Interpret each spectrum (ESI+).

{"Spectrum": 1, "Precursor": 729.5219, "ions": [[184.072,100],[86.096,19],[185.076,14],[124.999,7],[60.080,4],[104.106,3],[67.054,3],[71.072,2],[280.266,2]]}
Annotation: A weak lead: PC 32:3, C40H74NO8P, [M+H]+. What was isolated is the M+1 isotope of that ion. Estimated probability 0.63. Observed at 15.7 min.

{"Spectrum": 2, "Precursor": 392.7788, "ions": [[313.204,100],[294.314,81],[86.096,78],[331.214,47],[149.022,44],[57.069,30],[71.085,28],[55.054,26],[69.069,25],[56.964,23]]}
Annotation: Fragments with one fitting formula: 86.096 C5H12N+, 71.085 C5H11+, 69.069 C5H9+, 57.069 C4H9+, 55.054 C4H7+. Observed at 16.1 min.

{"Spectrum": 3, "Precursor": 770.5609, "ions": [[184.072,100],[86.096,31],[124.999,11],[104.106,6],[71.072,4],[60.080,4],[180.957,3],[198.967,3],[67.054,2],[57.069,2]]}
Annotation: Fragments with one fitting formula: 104.106 C5H14NO+, 86.096 C5H12N+. Observed at 16.2 min.

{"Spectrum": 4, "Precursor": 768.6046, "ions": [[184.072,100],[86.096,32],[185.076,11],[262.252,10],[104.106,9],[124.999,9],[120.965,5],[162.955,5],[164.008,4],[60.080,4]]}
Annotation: Fragments with one fitting formula: 104.106 C5H14NO+, 86.096 C5H12N+. Observed at 17.2 min.

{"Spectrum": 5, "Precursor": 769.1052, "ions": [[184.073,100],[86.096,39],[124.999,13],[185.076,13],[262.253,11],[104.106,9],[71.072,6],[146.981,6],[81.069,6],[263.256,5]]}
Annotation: Fragments with one fitting formula: 104.106 C5H14NO+, 86.096 C5H12N+, 81.069 C6H9+. Observed at 17.2 min.

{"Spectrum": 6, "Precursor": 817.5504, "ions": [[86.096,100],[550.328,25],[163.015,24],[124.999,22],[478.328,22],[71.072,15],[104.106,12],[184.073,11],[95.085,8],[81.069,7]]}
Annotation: Fragments with one fitting formula: 104.106 C5H14NO+, 95.085 C7H11+, 86.096 C5H12N+, 81.069 C6H9+. Observed at 17.3 min.

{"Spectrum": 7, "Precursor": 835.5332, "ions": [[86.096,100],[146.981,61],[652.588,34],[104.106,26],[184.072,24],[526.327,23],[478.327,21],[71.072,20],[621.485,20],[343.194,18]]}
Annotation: Fragments with one fitting formula: 104.106 C5H14NO+, 86.096 C5H12N+. Often a marker: 104.106 (choline); isomers are possible. Observed at 17.6 min.

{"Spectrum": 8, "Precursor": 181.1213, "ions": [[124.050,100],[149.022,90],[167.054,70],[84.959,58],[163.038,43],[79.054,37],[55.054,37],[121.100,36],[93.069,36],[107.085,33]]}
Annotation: Tentative composition C11H17O2+. This spectrum alone may not be enough to confirm it. Observed at 18.8 min.

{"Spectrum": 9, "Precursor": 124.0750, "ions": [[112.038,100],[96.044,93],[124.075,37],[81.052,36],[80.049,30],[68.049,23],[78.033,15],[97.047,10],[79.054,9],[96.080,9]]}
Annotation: Likely formula C7H9NO ([M+H]+, ion C7H10NO+). Estimated probability 0.72. Observed at 19.2 min.
Assigned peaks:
  68.049 C4H6N+ loss of C3H4O
  78.033 C5H4N+ loss of C2H6O
  79.054 C6H7+ loss of CH3NO
  80.049 C5H6N+ loss of C2H4O
  96.044 C5H6NO+ loss of C2H4
  96.080 C6H10N+ loss of CO
  124.075 C7H10NO+ (precursor)

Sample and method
Species: Homo sapiens
MS platform: Orbitrap Fusion Lumos
Run details: group: suite 1 material A; material: plasma (NIST RM 8231 suite); extract: cold ethanol protein precipitation; method: C18 HSS T3, positive mode
Study: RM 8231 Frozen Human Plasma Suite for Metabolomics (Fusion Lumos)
